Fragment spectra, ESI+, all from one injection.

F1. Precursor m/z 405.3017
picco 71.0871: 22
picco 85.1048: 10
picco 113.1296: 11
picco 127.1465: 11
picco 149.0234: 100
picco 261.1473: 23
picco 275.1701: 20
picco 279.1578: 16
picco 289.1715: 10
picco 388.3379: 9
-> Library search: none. Formula candidates: C25H41O4+ (32% of fragment height). Observed at 4.4 min.

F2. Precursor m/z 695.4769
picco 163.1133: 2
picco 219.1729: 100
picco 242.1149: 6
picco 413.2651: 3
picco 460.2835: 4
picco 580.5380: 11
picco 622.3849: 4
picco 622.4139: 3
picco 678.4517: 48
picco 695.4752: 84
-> Ion formula probably C40H63N4O6+. Observed at 4.1 min.
Peak formulas, by exact mass: 695.4752 C40H63N4O6+ precursor; 678.4517 C40H60N3O6+ loss of NH3; 622.3849 C36H52N3O6+ loss of C4H11N

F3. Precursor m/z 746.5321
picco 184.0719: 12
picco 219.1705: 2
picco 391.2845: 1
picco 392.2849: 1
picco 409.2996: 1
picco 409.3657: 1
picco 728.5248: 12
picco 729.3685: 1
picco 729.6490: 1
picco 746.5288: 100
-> Probably PC 32:2;O, C40H76NO9P, as [M+H]+. Observed at 4.5 min.
Peak formulas, by exact mass: 746.5288 C40H77NO9P+ precursor; 728.5248 C40H75NO8P+ loss of H2O; 409.3657 C26H49O3+; 391.2845 C24H39O4+; 184.0719 C5H15NO4P+

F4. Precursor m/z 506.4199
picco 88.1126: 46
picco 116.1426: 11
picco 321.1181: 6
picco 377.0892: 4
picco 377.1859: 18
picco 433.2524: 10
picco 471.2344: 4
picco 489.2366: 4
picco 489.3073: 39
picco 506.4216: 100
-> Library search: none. Formula: undetermined. Fragments with one fitting formula: 116.1426 C7H18N+, 88.1126 C5H14N+. Observed at 4.4 min.

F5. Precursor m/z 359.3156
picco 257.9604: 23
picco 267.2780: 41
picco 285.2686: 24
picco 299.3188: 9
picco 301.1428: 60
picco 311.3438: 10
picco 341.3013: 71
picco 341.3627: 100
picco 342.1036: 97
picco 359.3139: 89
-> The ion is C21H43O4+. This scan alone may not settle the call. Observed at 3.7 min.

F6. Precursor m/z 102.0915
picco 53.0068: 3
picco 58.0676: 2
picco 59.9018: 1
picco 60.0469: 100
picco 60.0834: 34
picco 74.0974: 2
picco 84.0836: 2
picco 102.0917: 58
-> Ion formula probably C5H12NO+. Observed at 3.5 min.

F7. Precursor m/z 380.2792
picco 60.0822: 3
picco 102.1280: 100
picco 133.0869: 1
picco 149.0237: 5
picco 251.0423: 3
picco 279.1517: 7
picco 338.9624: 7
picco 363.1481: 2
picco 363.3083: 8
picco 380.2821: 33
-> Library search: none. Formula candidates: C22H38NO4+ (48% of fragment height). If right, neutral C22H37NO4, [M+H]+. If C22H38NO4+: fragments: 149.0237 C8H5O3+, 102.1280 C6H16N+. Observed at 4.5 min.

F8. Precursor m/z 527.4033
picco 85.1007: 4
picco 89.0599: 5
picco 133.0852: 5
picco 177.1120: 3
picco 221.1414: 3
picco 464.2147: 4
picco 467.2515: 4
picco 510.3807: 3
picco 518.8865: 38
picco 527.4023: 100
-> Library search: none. Formula: undetermined. Fragments with one fitting formula: 89.0599 C4H9O2+, 85.1007 C6H13+. Observed at 3.7 min.

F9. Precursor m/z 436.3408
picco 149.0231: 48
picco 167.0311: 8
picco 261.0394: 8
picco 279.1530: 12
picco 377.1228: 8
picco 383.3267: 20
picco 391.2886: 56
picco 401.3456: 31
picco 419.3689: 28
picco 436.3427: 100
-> The ion is C26H46NO4+. This scan alone may not settle the call. Observed at 3.5 min.

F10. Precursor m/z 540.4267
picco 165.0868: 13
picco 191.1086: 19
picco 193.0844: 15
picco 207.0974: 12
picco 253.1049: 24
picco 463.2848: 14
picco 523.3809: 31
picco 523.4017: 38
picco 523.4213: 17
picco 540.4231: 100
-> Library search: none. Formula: undetermined. Precursor loses NH3 to 523.4017. Observed at 3.4 min.

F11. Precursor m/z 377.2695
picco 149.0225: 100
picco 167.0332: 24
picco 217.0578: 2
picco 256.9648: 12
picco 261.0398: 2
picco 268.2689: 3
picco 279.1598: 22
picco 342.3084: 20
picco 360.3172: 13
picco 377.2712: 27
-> C23H37O4+; most likely C23H36O4 as [M+H]+. No structure assigned. Likely class: Benzene and substituted derivatives. Observed at 3.7 min.
Peak formulas, by exact mass: 377.2712 C23H37O4+ precursor; 279.1598 C16H23O4+ loss of C7H14; 167.0332 C8H7O4+; 149.0225 C8H5O3+
Candidates for C23H36O4 [M+H]+, with the chance of each: 2-O-heptan-2-yl 1-O-octyl benzene-1,2-dicarboxylate, CCCCCCCCOC(=O)c1ccccc1C(=O)OC(C)CCCCC 21%; CCCCCCCCOC(=O)c1ccccc1C(=O)OC(C)CCC(C)C 10%; CCCCCCCCOC(=O)c1ccccc1C(=O)OC(C(C)C)C(C)C 5%; 2-pentadecoxycarbonylbenzoic acid, CCCCCCCCCCCCCCCOC(=O)c1ccccc1C(=O)O 5%; none of these 59%

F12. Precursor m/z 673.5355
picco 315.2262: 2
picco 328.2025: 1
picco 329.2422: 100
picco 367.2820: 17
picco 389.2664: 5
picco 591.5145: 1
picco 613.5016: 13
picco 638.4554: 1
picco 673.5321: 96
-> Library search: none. Formula candidates: C37H73N2O8+ (91% of fragment height). Observed at 3.3 min.

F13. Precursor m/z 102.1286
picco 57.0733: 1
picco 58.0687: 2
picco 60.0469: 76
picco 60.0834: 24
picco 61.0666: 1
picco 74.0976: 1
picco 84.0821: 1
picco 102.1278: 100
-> Ion formula probably C6H16N+. Observed at 4.3 min.

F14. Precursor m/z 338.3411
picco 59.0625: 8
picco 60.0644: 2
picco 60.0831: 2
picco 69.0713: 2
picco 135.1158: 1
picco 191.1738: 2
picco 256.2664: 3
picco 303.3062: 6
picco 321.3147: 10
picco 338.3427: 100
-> Probably FA 22:1 amide, C22H43NO, as [M+H]+. Observed at 4.3 min.

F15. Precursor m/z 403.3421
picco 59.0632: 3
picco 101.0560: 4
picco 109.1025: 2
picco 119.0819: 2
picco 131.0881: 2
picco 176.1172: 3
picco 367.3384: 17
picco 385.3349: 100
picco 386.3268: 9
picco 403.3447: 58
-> The ion is C23H47O5+. This scan alone may not settle the call. Observed at 3.5 min.

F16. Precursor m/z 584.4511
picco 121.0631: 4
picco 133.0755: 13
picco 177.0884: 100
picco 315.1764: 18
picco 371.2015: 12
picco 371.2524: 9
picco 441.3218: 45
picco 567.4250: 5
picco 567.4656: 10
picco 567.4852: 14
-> The ion is C33H62NO7+. This scan alone may not settle the call. Observed at 4.5 min.

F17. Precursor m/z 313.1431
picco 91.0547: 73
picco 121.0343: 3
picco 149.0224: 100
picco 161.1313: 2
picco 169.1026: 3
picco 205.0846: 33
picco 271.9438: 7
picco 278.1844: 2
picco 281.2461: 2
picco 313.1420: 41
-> Likely Benzyl butyl phthalate, CCCCOC(=O)c1ccccc1C(=O)OCc1ccccc1 or a close isomer (C19H20O4, [M+H]+). Observed at 3.5 min.
Peak formulas, by exact mass: 313.1420 C19H21O4+ precursor; 205.0846 C12H13O3+; 149.0224 C8H5O3+; 91.0547 C7H7+
Candidates for C19H20O4 [M+H]+, with the chance of each: Benzyl butyl phthalate, CCCCOC(=O)c1ccccc1C(=O)OCc1ccccc1 48%; none of these 52%

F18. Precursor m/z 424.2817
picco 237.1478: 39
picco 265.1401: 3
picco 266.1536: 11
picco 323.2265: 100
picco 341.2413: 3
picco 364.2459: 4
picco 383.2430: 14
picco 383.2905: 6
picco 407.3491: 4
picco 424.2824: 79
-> Ion formula probably C22H43KNO4+. This ion alone may not settle the call. Observed at 3.3 min.

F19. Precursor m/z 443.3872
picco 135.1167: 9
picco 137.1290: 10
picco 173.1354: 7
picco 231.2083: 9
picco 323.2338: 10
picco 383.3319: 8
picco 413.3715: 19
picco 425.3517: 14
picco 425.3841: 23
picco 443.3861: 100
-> Ion formula probably C30H51O2+. Observed at 4.0 min.

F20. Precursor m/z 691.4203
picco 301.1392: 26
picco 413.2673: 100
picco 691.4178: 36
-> The ion is C40H60NaO8+. This scan alone may not settle the call. Observed at 3.4 min.
Peak formulas, by exact mass: 691.4178 C40H60NaO8+ precursor; 301.1392 C16H22NaO4+

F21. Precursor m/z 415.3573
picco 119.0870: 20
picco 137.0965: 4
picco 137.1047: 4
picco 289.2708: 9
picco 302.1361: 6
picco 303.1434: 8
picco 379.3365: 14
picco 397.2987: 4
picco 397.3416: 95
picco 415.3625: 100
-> Ion formula probably C28H47O2+. Observed at 3.7 min.

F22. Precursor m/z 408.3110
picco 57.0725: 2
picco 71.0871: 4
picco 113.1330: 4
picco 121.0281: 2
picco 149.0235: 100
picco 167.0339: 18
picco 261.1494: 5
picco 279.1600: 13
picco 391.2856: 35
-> C24H42NO4+; most likely C24H38O4 as [M+NH4]+. No structure assigned. Likely class: Benzene and substituted derivatives. Observed at 4.0 min.
Peak formulas, by exact mass: 391.2856 C24H39O4+ loss of NH3; 279.1600 C16H23O4+; 167.0339 C8H7O4+; 149.0235 C8H5O3+
Candidates for C24H38O4 [M+NH4]+, with the chance of each: Bis(2-ethylhexyl) terephthalate, CCCCC(CC)COC(=O)c1ccc(C(=O)OCC(CC)CCCC)cc1 30%; bis(2-ethylhexyl) benzene-1,3-dicarboxylate, CCCCC(CC)COC(=O)c1cccc(C(=O)OCC(CC)CCCC)c1 9%; dioctyl benzene-1,4-dicarboxylate, CCCCCCCCOC(=O)c1ccc(C(=O)OCCCCCCCC)cc1 6%; bis(6-methylheptyl) benzene-1,3-dicarboxylate, CC(C)CCCCCOC(=O)c1cccc(C(=O)OCCCCCC(C)C)c1 4%; dioctyl benzene-1,3-dicarboxylate, CCCCCCCCOC(=O)c1cccc(C(=O)OCCCCCCCC)c1 4%; none of these 47%

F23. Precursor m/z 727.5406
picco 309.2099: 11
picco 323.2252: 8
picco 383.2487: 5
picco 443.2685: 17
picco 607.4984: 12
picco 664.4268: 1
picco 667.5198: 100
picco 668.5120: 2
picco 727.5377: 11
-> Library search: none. Formula candidates: C40H76N2O7P+ (96% of fragment height). Precursor loses C2H4O2 to 667.5198. Observed at 3.3 min.

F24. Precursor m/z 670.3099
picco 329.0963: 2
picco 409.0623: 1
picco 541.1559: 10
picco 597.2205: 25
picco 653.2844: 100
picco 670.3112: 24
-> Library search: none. Formula candidates: C32H48NO14+ (100% of fragment height); C36H45N3NaO8+ (100% of fragment height). Precursor loses NH3 to 653.2844. Observed at 3.7 min.

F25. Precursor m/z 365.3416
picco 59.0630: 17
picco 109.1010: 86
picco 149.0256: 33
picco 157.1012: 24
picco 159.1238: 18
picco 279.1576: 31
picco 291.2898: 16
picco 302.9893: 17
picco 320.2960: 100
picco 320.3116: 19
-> Ion formula probably C24H45O2+. This scan alone may not settle the call. Observed at 3.7 min.

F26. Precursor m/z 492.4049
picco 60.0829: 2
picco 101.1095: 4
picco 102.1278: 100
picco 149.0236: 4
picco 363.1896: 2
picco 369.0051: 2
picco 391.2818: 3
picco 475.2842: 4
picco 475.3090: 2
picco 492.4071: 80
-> Ion formula probably C30H54NO4+. Observed at 3.9 min.

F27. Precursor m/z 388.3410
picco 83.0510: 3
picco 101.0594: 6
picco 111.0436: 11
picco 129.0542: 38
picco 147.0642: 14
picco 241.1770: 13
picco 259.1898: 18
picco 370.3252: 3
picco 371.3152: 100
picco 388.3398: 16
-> Likely Di(2-ethylhexyl) adipate, CCCCC(CC)COC(=O)CCCCC(=O)OCC(CC)CCCC (C22H42O4, [M+NH4]+). Observed at 3.4 min.
Peak formulas, by exact mass: 388.3398 C22H46NO4+ precursor; 371.3152 C22H43O4+ loss of NH3; 259.1898 C14H27O4+ (*OC(=O)CCCCC(=O)OCC(CC)CCCC); 147.0642 C6H11O4+; 129.0542 C6H9O3+; 111.0436 C6H7O2+; 101.0594 C5H9O2+
Candidates for C22H42O4 [M+NH4]+, with the chance of each: Di(2-ethylhexyl) adipate, CCCCC(CC)COC(=O)CCCCC(=O)OCC(CC)CCCC 85%; Dioctyl adipate, CCCCCCCCOC(=O)CCCCC(=O)OCCCCCCCC 7%; none of these 8%

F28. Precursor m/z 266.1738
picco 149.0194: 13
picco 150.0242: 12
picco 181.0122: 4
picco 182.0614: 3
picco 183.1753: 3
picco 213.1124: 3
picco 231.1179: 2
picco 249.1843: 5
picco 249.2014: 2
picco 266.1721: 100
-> The ion is C13H25NNaO3+. This ion alone may not settle the call. Observed at 3.3 min.

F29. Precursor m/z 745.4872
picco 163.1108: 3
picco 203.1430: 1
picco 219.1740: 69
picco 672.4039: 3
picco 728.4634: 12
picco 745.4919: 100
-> Tentatively CC(C)(C)c1cc(Cn2c(=O)n(Cc3cc(C(C)(C)C)c(O)c(C(C)(C)C)c3)c(=O)n(Cc3cc(C(C)(C)C)c(O)c(C(C)(C)C)c3)c2=O)ccc1O (C44H61N3O6, [M+NH4]+). Likely class: Benzene and substituted derivatives. Observed at 4.2 min.
Peak formulas, by exact mass: 745.4919 C44H65N4O6+ precursor; 728.4634 C44H62N3O6+ loss of NH3; 219.1740 C15H23O+; 163.1108 C11H15O+
Candidates for C44H61N3O6 [M+NH4]+, with the chance of each: CC(C)(C)c1cc(Cn2c(=O)n(Cc3cc(C(C)(C)C)c(O)c(C(C)(C)C)c3)c(=O)n(Cc3cc(C(C)(C)C)c(O)c(C(C)(C)C)c3)c2=O)ccc1O 67%; none of these 33%

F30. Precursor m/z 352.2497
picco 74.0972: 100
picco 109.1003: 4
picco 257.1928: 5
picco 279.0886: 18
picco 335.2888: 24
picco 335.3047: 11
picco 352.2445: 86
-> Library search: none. Formula candidates: C20H34NO4+ (44% of fragment height); C17H38NO4S+ (53% of fragment height). Fragments with one fitting formula: 74.0972 C4H12N+. Observed at 3.4 min.

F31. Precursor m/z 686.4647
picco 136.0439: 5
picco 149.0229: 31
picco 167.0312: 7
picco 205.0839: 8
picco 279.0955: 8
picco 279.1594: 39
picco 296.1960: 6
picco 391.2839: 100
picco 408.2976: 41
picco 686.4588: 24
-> Ion formula probably C40H64NO8+. This ion alone may not settle the call. Observed at 3.4 min.
Peak formulas, by exact mass: 686.4588 C40H64NO8+ precursor; 408.2976 C20H42NO7+; 391.2839 C24H39O4+; 279.1594 C16H23O4+; 149.0229 C8H5O3+

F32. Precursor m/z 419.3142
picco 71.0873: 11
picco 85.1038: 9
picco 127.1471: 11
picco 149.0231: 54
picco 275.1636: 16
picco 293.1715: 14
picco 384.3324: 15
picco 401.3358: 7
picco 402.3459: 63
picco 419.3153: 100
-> C26H43O4+; most likely C26H42O4 as [M+H]+. No structure assigned. Observed at 4.3 min.

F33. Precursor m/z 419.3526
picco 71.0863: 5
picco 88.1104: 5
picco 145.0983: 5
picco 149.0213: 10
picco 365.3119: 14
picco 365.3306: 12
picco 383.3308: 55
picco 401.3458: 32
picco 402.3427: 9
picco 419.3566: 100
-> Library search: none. Formula: undetermined. Precursor loses 2 H2O to 383.3308. Fragments with one fitting formula: 71.0863 C5H11+. Observed at 3.6 min.

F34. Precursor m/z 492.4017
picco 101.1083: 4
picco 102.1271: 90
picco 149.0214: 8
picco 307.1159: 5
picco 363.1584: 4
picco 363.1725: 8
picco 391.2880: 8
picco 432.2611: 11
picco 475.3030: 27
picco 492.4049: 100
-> Ion formula probably C30H54NO4+. This scan alone may not settle the call. Observed at 3.4 min.

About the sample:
Sample metadata: run type: pooled QC; method: positive mode QTOF
Title: Metabolomics Workbench ST000680 - GNPS - Functional genomics study on Non Alcoholic fatty liver disease (NAFLD) - part III
